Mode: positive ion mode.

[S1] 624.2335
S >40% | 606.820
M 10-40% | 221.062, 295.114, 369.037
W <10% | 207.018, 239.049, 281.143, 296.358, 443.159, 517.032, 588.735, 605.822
Reads as siloxane background ion. A better scan would help confirm this. Confidence 0.93. Retention 62.0 min.

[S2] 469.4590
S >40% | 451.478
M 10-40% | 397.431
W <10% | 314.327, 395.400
Ion formula probably C30H61O3+. A better scan would help confirm this. Some main peaks are unassigned, so the spectrum may be mixed. Retention 61.2 min.

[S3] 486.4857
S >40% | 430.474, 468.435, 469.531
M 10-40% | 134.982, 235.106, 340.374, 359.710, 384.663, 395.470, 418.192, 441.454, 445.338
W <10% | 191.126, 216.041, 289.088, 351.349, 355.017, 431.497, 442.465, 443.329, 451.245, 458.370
Ion formula probably C30H64NO3+. A better scan would help confirm this. Retention 61.3 min.

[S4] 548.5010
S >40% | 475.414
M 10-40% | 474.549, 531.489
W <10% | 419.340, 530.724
Ion formula probably C35H66NO3+. Confidence 0.50. Retention 62.2 min.
Chance of each structure for C35H62O3 [M+NH4]+: Irganox 1076, CCCCCCCCCCCCCCCCCCOC(=O)CCc1cc(C(C)(C)C)c(O)c(C(C)(C)C)c1, p=12% | none of these, p=88%
Annotated peaks: 475.414 C31H55O3+ (C4H11N lost)

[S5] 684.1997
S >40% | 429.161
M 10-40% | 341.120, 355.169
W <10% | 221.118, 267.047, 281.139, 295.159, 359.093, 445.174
Reads as siloxane background ion. A better scan would help confirm this. Confidence 0.93. Retention 61.2 min.

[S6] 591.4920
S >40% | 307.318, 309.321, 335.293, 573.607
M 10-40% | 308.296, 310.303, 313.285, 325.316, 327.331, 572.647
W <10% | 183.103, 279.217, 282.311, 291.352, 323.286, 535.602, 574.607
Ion formula C35H68NaO5+; adduct and structure open. A better scan would help confirm this. Retention 61.1 min.

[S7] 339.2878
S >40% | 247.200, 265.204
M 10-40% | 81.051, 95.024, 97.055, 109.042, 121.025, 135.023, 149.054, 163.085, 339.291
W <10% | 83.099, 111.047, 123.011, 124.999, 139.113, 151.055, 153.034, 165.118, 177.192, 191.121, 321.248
Ion formula probably C21H39O3+. A better scan would help confirm this. Some main peaks are unassigned, so the spectrum may be mixed. Retention 61.3 min.

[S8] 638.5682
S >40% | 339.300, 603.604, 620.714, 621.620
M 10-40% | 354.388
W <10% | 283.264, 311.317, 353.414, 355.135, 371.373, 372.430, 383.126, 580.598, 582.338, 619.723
Ion formula C39H76NO5+; adduct and structure open. A better scan would help confirm this. Some main peaks are unassigned, so the spectrum may be mixed. Retention 61.4 min.

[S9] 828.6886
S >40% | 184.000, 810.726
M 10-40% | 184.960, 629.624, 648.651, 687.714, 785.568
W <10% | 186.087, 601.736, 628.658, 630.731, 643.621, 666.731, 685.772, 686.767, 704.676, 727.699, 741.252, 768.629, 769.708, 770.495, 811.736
Ion formula probably C48H94NO9+. A better scan would help confirm this. Retention 62.6 min.

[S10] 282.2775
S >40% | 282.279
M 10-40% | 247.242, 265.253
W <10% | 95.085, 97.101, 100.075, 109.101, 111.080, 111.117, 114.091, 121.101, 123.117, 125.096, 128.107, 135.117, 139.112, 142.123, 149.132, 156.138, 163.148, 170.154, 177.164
A weak lead: FA 18:1 amide, C18H35NO, [M+H]+. Confidence 0.61. Retention 61.4 min.
Annotated peaks: 95.085 C7H11+ | 97.101 C7H13+ | 100.075 C5H10NO+ | 109.101 C8H13+ | 111.080 C7H11O+ | 111.117 C8H15+ | 114.091 C6H12NO+ | 121.101 C9H13+ | 123.117 C9H15+ | 125.096 C8H13O+ | 128.107 C7H14NO+ | 135.117 C10H15+ | 139.112 C9H15O+ | 142.123 C8H16NO+ | 149.132 C11H17+ | 156.138 C9H18NO+ | 170.154 C10H20NO+ | 247.242 C18H31+ (H2O + NH3 lost) | 265.253 C18H33O+ (NH3 lost) | 282.279 precursor

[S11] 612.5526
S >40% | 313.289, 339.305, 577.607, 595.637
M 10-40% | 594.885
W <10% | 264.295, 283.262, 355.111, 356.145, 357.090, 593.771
Ion formula probably C37H74NO5+. Some main peaks are unassigned, so the spectrum may be mixed. Retention 61.1 min.

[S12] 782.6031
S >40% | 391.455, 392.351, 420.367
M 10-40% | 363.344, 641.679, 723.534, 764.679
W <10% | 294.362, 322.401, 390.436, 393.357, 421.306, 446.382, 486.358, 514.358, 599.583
Ion formula probably C45H85NO7P+. A better scan would help confirm this. Retention 62.1 min.

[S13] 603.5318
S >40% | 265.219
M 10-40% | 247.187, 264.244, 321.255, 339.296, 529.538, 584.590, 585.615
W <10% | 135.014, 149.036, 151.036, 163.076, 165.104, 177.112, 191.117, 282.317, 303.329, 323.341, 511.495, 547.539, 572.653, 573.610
Ion formula probably C39H71O4+. Retention 61.6 min.

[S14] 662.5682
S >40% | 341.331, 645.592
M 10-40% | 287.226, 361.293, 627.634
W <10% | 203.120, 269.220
Ion formula probably C41H76NO5+. A better scan would help confirm this. Retention 61.7 min.

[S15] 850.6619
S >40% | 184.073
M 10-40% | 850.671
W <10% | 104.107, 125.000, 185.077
Ion C50H93NO7P+, likely [M+H]+ of C50H92NO7P; structure open. Confidence 0.79. Retention 61.2 min.
Annotated peaks: 184.073 C5H15NO4P+ | 850.671 precursor

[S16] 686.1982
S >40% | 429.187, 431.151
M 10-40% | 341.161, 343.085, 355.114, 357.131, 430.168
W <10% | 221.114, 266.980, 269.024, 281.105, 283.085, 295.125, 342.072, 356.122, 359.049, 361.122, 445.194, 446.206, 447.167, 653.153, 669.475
Reads as siloxane background ion. A better scan would help confirm this. Confidence 0.93. Retention 61.3 min.

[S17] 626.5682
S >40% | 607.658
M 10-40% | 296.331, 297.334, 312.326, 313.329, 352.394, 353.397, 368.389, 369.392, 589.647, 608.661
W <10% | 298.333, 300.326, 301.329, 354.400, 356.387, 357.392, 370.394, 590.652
Ion formula probably C38H76NO5+. A better scan would help confirm this. Retention 62.6 min.

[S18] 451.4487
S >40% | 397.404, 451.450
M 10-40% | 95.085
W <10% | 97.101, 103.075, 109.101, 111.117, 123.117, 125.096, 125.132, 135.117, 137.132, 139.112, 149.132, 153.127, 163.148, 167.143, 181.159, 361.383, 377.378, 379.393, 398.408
Ion formula probably C30H59O2+. This ion alone may not settle the call. Confidence 0.63. Retention 61.2 min.
Annotated peaks: 95.085 C7H11+ | 97.101 C7H13+ | 109.101 C8H13+ | 111.117 C8H15+ | 123.117 C9H15+ | 125.096 C8H13O+ | 135.117 C10H15+ | 137.132 C10H17+ | 139.112 C9H15O+ | 149.132 C11H17+ | 153.127 C10H17O+ | 167.143 C11H19O+ | 377.378 C26H49O+ (C4H10O lost) | 379.393 C26H51O+ (C4H8O lost) | 397.404 C26H53O2+ (C4H6 lost) | 451.450 precursor

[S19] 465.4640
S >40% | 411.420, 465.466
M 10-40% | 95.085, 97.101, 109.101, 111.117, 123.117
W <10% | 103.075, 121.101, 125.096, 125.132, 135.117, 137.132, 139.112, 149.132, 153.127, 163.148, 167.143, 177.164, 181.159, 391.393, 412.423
Ion formula probably C31H61O2+. This ion alone may not settle the call. Confidence 0.56. Retention 62.6 min.
Annotated peaks: 95.085 C7H11+ | 97.101 C7H13+ | 103.075 C5H11O2+ | 109.101 C8H13+ | 111.117 C8H15+ | 121.101 C9H13+ | 123.117 C9H15+ | 125.096 C8H13O+ | 125.132 C9H17+ | 135.117 C10H15+ | 137.132 C10H17+ | 139.112 C9H15O+ | 149.132 C11H17+ | 153.127 C10H17O+ | 163.148 C12H19+ | 167.143 C11H19O+ | 177.164 C13H21+ | 181.159 C12H21O+ | 391.393 C27H51O+ (C4H10O lost) | 411.420 C27H55O2+ (C4H6 lost) | 465.466 precursor

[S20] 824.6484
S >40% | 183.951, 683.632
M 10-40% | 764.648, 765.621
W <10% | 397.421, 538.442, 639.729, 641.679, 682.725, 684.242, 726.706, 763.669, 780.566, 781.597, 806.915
Ion formula probably C48H91NO7P+. A better scan would help confirm this. Retention 61.9 min.

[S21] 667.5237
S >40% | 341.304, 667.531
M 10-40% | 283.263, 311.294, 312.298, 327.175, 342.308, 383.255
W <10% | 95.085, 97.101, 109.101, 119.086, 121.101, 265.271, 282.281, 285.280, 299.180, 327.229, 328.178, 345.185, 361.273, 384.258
Fragments with one fitting formula: 121.101 C9H13+, 119.086 C9H11+, 109.101 C8H13+, 97.101 C7H13+, 95.085 C7H11+. Retention 61.9 min.

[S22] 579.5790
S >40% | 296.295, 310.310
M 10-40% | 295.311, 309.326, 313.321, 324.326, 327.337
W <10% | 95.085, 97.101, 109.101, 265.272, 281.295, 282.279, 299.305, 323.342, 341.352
[M+H]+ of C37H74N2O2; probably N-[2-(heptadecanoylamino)ethyl]octadecanamide, CCCCCCCCCCCCCCCCCC(=O)NCCNC(=O)CCCCCCCCCCCCCCCC or a near isomer. Confidence 0.74. Retention 61.7 min.
Chance of each structure for C37H74N2O2 [M+H]+: N-[2-(heptadecanoylamino)ethyl]octadecanamide, CCCCCCCCCCCCCCCCCC(=O)NCCNC(=O)CCCCCCCCCCCCCCCC, p=74% | none of these, p=26%
Annotated peaks: 282.279 C18H36NO+ | 295.311 C19H39N2+ | 296.295 C19H38NO+ | 309.326 C20H41N2+ | 310.310 C20H40NO+ | 313.321 C19H41N2O+ | 324.326 C21H42NO+ | 327.337 C20H43N2O+

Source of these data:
Source: Homo sapiens
MS platform: LTQ Orbitrap Velos
Run details: method: lipidomics, positive mode; material: Calu-3 2B4 cells; time: 18 hours; treatment: MERS-CoV delta16 mutant infection
Title: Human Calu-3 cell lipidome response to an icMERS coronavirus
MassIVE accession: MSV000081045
